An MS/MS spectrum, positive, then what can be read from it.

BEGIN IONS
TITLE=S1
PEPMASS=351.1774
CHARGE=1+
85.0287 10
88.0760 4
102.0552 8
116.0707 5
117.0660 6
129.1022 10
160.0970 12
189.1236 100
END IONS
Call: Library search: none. Formula candidates: C14H27N2O8+ 0.17; C15H31N2O3S2+ 0.14. Neutral losses: C6H10O5 to 189.1236. Small ions: 160.0970 C7H14NO3+, 129.1022 C6H13N2O+, 117.0660 C4H9N2O2+, 102.0552 C4H8NO2+, 85.0287 C4H5O2+. Retention time: 39 s.

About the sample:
Organism or sample type: Cucumis melo (melon)
MS platform: Q Exactive
Study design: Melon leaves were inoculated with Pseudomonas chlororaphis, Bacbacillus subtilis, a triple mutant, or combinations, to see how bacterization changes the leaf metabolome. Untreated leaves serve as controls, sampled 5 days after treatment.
Time: 5 days
Material: leaves
Treatment: co-inoculation Pseudomonas chlororaphis 1606 + Bacillus subtilis triple mutant
Data set: bacterized leaves
